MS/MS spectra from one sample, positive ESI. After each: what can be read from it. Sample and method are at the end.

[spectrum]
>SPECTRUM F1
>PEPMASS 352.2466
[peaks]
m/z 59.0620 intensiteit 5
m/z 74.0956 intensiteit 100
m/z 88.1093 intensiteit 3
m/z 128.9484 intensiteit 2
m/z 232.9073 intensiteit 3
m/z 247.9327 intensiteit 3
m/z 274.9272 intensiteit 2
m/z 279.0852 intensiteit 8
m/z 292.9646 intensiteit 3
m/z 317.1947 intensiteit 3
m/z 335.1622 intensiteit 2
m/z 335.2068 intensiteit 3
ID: Small ions: 74.0956 C4H12N+. Formula candidates: C20H34NO4+ 0.09. Retention time: 16 s.

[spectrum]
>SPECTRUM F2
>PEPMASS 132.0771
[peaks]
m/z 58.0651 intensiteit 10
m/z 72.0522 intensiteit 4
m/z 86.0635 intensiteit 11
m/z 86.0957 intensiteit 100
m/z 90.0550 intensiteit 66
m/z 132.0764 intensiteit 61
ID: The ion is C4H10N3O2+. Retention time: 22 s.

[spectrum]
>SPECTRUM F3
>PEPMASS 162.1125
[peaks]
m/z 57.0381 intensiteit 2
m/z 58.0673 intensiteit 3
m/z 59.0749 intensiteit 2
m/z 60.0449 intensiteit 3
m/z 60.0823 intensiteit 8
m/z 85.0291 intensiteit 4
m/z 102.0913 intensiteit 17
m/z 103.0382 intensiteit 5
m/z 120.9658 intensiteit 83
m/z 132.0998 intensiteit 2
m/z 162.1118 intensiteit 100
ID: The ion is C7H16NO3+. Retention time: 22 s.

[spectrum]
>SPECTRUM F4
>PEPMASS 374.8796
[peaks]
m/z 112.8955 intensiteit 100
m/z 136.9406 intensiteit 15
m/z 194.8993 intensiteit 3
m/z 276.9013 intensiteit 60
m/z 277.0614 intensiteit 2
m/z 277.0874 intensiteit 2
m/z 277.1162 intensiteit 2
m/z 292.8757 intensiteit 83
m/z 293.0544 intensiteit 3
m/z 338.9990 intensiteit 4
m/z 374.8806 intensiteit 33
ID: Reads as inorganic or metal-containing ion. Estimated probability 0.80. Retention time: 25 s.

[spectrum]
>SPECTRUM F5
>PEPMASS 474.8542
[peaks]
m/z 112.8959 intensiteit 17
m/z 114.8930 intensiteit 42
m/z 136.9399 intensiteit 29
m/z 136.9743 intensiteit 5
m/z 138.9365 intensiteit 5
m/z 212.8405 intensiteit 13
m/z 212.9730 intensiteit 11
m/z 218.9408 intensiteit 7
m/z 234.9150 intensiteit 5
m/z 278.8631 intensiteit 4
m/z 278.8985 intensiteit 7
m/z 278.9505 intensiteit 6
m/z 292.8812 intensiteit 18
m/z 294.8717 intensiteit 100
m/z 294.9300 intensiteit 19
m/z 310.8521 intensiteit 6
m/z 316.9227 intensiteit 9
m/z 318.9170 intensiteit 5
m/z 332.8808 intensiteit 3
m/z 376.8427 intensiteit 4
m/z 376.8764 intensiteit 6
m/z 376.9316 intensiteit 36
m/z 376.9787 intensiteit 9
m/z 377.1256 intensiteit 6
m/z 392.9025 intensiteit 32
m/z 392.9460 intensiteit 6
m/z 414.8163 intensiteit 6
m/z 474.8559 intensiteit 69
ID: Reads as inorganic or metal-containing ion. Estimated probability 0.80. Retention time: 26 s.

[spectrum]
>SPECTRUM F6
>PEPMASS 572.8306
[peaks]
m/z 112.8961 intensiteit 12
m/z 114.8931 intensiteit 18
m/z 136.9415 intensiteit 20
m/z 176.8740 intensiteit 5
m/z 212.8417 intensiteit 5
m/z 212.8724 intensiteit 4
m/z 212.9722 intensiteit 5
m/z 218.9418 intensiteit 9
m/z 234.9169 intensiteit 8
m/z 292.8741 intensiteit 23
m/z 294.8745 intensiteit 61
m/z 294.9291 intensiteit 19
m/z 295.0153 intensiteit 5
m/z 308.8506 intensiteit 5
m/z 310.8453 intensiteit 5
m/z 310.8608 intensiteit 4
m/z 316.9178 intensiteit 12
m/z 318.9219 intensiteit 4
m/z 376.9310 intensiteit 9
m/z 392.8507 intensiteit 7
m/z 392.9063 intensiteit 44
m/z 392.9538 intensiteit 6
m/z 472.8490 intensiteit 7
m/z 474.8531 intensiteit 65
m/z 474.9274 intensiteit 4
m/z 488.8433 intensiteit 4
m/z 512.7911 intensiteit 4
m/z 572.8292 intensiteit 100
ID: Reads as inorganic or metal-containing ion. Estimated probability 0.80. Retention time: 26 s.

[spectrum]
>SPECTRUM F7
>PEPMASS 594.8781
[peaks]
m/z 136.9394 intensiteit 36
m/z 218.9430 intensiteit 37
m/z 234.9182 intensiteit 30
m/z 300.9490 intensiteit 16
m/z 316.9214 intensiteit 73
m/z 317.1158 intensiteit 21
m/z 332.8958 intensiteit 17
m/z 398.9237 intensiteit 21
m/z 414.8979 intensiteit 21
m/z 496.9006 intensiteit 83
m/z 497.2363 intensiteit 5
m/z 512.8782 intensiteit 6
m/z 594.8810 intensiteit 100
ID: Reads as inorganic or metal-containing ion. Estimated probability 0.80. Retention time: 26 s.

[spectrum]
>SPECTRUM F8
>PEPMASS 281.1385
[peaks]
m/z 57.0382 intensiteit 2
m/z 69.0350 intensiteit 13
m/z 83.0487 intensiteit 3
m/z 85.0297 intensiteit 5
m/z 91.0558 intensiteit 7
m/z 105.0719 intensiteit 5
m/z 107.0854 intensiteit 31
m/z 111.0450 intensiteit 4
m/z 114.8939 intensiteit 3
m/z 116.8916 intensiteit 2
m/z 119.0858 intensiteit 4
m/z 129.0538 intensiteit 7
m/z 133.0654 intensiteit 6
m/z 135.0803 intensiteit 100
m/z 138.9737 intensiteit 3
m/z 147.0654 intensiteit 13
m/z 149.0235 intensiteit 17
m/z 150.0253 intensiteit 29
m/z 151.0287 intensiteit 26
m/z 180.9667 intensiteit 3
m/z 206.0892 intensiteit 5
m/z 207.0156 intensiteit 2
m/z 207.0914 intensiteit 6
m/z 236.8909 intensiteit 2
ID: Losses from the precursor: C6H10O4 to 135.0803. Formula candidates: C15H21O5+ 0.65. The first would be C15H20O5 as [M+H]+. Under C15H21O5+: fragments: 149.0235 C8H5O3+, 147.0654 C6H11O4+, 135.0803 C9H11O+, 133.0654 C9H9O+, 129.0538 C6H9O3+, 119.0858 C9H11+, 107.0854 C8H11+. Retention time: 28 s.

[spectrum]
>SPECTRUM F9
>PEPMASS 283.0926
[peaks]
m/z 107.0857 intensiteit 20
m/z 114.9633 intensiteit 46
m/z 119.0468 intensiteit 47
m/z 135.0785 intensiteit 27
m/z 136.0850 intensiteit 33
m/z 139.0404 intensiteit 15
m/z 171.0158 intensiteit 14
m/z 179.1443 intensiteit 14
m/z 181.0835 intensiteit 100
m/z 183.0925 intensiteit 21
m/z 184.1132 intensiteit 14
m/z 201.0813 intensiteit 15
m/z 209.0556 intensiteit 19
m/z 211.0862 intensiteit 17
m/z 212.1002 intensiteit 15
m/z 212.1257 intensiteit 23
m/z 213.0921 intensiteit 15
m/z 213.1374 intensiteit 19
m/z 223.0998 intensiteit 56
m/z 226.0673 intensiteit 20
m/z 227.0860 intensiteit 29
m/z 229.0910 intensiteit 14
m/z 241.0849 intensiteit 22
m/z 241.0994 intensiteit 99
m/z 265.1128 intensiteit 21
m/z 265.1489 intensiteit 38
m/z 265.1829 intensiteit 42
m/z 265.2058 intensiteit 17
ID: Small ions: 107.0857 C8H11+. Retention time: 28 s.

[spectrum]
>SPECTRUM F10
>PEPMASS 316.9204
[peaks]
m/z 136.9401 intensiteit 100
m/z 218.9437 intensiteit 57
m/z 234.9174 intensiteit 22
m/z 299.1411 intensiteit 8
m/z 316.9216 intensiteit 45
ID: Reads as salt cluster ion (C4H9O8PNaK2+). Estimated probability 0.97. Retention time: 28 s.

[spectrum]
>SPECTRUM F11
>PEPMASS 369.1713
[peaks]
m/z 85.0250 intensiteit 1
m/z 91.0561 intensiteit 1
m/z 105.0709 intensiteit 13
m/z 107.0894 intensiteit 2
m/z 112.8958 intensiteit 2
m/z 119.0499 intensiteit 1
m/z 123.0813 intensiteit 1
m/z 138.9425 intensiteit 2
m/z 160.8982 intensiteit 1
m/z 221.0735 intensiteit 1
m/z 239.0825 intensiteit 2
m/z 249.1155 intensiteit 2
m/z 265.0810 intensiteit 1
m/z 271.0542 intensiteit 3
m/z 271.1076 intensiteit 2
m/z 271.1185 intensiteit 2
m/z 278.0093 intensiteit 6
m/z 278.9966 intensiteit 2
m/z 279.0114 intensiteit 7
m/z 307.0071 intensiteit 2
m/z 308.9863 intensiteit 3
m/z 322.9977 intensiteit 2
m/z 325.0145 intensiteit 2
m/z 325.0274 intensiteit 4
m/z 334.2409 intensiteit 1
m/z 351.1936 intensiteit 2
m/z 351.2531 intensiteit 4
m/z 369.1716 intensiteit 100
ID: Small ions: 123.0813 C8H11O+, 105.0709 C8H9+. Retention time: 33 s.

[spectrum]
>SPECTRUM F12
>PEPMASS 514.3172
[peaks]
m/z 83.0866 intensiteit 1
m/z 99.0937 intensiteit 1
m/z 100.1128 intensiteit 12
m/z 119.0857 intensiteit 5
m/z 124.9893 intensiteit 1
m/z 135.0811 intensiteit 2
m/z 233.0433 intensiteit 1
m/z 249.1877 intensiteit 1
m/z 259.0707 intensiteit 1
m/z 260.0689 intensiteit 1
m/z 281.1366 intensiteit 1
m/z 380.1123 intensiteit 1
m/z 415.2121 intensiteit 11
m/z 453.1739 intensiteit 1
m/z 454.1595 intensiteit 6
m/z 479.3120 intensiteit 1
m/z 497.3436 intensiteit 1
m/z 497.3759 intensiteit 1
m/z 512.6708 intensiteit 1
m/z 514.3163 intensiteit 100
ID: Small ions: 135.0811 C9H11O+, 119.0857 C9H11+, 100.1128 C6H14N+. Retention time: 37 s.

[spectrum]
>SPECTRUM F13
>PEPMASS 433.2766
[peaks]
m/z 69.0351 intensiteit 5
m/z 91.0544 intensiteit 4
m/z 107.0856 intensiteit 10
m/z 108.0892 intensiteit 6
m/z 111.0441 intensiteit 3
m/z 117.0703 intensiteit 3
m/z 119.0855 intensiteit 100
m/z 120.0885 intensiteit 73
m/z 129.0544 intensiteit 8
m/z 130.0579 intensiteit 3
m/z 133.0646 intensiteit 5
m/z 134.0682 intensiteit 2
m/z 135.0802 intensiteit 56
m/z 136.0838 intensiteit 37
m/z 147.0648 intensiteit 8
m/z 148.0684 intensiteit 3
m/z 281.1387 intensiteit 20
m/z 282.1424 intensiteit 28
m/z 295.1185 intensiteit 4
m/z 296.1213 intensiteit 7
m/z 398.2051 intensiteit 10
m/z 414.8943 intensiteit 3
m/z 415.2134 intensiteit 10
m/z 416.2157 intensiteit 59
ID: Small ions: 119.0855 C9H11+, 107.0856 C8H11+. Retention time: 39 s.

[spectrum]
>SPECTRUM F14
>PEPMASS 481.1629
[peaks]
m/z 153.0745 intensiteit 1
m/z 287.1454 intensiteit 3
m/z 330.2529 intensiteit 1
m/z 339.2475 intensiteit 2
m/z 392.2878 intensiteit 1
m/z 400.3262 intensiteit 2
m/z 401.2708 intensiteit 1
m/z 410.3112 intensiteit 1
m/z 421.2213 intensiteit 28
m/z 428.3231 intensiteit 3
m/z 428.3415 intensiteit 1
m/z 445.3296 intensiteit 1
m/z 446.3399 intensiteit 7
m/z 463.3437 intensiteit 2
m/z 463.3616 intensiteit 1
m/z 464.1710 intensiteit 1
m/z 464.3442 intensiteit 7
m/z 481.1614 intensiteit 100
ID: Best ion formula, uncertain: C25H30KO7+. Another ion of the same compound would help confirm this. Retention time: 47 s.

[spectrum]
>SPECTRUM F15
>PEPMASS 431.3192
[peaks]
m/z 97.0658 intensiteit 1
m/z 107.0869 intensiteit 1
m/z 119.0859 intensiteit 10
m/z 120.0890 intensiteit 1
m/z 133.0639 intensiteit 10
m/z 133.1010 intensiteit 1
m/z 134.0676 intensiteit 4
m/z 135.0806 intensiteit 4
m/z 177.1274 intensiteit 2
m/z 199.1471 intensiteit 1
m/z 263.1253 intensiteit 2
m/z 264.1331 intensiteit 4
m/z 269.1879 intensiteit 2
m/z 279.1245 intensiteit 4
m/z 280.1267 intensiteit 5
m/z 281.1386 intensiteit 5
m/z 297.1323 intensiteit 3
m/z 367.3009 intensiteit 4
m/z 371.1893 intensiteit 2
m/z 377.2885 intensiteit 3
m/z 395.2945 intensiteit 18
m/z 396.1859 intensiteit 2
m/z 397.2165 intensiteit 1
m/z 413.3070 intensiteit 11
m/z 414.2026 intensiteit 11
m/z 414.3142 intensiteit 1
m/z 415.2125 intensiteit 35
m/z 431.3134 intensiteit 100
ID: The ion is C27H43O4+. Retention time: 48 s.

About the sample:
Species: Homo sapiens
Clinical group: Diabetic
Material: plasma
Method: reversed-phase LC-MS QTOF positive mode
Neuropathy: no neuropathy
Title: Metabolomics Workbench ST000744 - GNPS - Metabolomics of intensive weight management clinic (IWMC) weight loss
